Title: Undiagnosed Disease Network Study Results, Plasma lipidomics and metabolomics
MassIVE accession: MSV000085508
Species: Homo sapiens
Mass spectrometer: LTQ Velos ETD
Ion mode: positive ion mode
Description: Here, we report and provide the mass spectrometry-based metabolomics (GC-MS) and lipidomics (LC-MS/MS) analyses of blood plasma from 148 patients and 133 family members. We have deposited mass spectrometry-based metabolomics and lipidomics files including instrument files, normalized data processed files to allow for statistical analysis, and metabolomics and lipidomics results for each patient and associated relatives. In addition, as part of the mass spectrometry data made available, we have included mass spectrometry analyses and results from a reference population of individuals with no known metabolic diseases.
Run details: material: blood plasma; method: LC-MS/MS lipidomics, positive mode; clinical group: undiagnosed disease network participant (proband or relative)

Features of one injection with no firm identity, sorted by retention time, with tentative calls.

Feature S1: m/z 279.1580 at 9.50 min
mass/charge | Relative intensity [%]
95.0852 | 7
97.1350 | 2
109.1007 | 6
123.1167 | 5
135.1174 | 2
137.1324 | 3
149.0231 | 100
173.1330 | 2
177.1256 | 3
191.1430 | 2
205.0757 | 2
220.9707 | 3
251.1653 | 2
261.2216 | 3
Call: Tentatively Dibutyl phthalate, CCCCOC(=O)c1ccccc1C(=O)OCCCC or a related isomer (C16H22O4, [M+H]+). Estimated probability 0.51.
Peak formulas, by exact mass: 149.0231 C8H5O3+; 123.1167 C9H15+; 109.1007 C8H13+; 95.0852 C7H11+
Candidates for C16H22O4 [M+H]+, with the chance of each: Dibutyl phthalate, CCCCOC(=O)c1ccccc1C(=O)OCCCC (51%); Diisobutyl phthalate, CC(C)COC(=O)c1ccccc1C(=O)OCC(C)C (7%); MEHP, CCCCC(CC)COC(=O)c1ccccc1C(=O)O (5%); other (37%)

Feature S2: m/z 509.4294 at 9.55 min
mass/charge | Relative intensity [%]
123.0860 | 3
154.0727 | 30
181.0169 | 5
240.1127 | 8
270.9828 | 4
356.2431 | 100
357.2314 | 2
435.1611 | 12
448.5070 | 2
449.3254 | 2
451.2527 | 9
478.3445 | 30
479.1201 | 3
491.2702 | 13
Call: Best ion formula, uncertain: C30H57N2O4+. A better scan would help confirm this.

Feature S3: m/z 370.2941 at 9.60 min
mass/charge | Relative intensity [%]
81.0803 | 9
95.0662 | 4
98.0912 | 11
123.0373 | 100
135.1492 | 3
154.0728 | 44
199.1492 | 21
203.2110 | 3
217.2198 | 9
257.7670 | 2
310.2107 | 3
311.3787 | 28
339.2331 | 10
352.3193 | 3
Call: Best ion formula, uncertain: C21H40NO4+. A better scan would help confirm this. Much of the strong signal is not assigned to this ion.
